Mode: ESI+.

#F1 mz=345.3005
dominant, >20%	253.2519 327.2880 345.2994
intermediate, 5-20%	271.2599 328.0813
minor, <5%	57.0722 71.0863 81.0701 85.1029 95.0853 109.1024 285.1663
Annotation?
A weak lead: MG 17:0, C20H40O4, [M+H]+. A better scan would help confirm this. Confidence 0.59. It comes off at 199 s.
Peak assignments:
  345.2994: C20H41O4+ (precursor)
  327.2880: C20H39O3+ (loss of H2O)
  253.2519: C17H33O+ (loss of C3H8O3)

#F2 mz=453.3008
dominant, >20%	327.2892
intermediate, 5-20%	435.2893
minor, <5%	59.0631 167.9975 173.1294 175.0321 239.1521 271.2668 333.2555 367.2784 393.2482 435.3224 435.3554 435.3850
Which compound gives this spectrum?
C22H46O7P+; most likely C22H45O7P as [M+H]+. No structure assigned. A better scan would help confirm this. Confidence 0.72. It comes off at 200 s.
Peak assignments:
  435.2893: C22H44O6P+ (loss of H2O)
  327.2892: C20H39O3+ (loss of C2H7O4P)
Chance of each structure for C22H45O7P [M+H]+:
  CCCCCCCCCCCCCCCCC(=O)OCC(O)COP(=O)(OC)OC (in silico) (0.11)
  not listed (0.89)

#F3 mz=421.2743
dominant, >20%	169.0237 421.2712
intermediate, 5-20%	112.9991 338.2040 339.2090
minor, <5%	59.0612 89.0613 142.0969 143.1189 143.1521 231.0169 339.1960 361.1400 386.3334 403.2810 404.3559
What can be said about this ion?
Ranked ion formulas (unconfirmed): C20H41N2O5S+ (score 0.11, explains 59%). Low-mass fragments fit 59.0612 C2H7N2+. It comes off at 201 s.

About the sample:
Organism or sample type: Mus musculus
Study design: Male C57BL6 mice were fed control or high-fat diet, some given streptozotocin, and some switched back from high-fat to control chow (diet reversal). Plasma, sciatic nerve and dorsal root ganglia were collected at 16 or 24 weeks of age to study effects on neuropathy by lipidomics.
Time: 24 weeks of age
Treatment: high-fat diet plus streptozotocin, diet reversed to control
Strain: C57BL/6
Material: plasma
Dataset: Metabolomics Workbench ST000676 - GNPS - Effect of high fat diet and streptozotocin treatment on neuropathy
